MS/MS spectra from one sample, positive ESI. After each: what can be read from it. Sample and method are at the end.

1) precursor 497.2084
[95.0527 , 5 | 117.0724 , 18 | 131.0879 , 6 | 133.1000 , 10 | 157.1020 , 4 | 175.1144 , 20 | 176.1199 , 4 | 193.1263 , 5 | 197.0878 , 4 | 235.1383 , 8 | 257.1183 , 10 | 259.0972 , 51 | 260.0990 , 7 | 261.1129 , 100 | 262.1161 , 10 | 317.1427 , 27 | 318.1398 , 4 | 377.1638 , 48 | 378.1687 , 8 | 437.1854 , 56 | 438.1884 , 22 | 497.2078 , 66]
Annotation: Losses from the precursor: C2H4O2 to 437.1854, C6H12O6 to 317.1427. tR 288 s.

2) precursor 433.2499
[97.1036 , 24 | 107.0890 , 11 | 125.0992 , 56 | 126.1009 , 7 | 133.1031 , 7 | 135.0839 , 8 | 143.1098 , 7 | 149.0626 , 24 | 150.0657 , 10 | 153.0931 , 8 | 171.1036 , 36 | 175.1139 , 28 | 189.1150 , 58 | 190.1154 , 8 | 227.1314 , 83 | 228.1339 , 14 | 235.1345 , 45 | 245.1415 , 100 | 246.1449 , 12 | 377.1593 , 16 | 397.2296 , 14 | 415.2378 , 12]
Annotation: Losses from the precursor: H2O to 415.2378, 2 H2O to 397.2296. tR 289 s.

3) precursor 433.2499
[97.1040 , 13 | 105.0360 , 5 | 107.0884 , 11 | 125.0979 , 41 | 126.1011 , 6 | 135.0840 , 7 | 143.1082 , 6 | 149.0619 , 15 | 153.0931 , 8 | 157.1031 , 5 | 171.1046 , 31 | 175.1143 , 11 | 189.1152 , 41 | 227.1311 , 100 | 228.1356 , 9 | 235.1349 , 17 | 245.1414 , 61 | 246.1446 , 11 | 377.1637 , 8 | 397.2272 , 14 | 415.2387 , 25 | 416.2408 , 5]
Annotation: Losses from the precursor: H2O to 415.2387, 2 H2O to 397.2272. By mass alone: 125.0979 C8H13O+. tR 291 s.

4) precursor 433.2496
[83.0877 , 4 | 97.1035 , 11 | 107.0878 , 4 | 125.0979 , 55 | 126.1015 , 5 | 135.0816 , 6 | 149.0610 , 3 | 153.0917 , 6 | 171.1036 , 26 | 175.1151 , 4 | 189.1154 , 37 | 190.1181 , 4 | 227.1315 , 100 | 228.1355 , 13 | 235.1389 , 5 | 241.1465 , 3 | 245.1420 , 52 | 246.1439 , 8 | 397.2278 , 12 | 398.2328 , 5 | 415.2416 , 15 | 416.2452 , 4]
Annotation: Tentative formulas, best first: C19H37N4O5S+, score 0.11. Losses from the precursor: H2O to 415.2416, 2 H2O to 397.2278. By mass alone: 125.0979 C8H13O+. tR 294 s.

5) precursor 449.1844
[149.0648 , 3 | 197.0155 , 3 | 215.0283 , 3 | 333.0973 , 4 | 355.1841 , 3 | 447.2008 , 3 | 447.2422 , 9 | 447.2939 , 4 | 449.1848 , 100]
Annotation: Ion formula probably C21H30NaO9+. This scan alone may not settle the call. tR 301 s.

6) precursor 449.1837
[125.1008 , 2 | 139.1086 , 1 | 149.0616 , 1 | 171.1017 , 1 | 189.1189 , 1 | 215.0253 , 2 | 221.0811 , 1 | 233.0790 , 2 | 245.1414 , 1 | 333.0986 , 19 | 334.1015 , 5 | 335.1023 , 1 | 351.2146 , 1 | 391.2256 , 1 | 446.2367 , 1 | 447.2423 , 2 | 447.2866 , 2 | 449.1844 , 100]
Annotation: Ion formula probably C21H30NaO9+. This scan alone may not settle the call. Confidence 0.70. tR 302 s.
Peaks: 139.1086: C7H16NaO+ | 149.0616: C9H9O2+ | 171.1017: C9H15O3+ | 245.1414: C12H21O5+ | 333.0986: C15H18NaO7+ | 449.1844: precursor

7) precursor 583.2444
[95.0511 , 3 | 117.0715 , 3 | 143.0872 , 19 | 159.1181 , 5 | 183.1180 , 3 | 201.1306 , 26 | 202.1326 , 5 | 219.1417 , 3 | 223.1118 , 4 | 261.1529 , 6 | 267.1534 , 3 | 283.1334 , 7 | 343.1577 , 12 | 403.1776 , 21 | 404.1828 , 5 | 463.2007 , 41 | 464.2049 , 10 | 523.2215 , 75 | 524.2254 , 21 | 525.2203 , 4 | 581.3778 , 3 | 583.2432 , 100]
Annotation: Ion formula probably C28H39O13+. This scan alone may not settle the call. Confidence 0.69. tR 304 s.
Peaks: 95.0511: C6H7O+ | 117.0715: C9H9+ | 143.0872: C11H11+ | 159.1181: C12H15+ | 183.1180: C14H15+ | 223.1118: C16H15O+ | 283.1334: C18H19O3+ | 403.1776: C22H27O7+ | 463.2007: C24H31O9+ | 523.2215: C26H35O11+ | 583.2432: precursor

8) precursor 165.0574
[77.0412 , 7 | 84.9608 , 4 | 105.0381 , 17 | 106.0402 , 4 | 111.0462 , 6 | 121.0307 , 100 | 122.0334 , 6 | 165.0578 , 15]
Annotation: Tentative formulas, best first: C6H13O3S+, score 0.23. tR 308 s.

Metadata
Sample origin: Homo sapiens
Acquired on: maXis
Preparation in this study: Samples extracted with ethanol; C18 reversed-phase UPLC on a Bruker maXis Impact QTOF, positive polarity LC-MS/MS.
Sample: method: C18 RP-UPLC maXis Impact positive mode; material: skin swab; clinical group: healthy late preterm infant
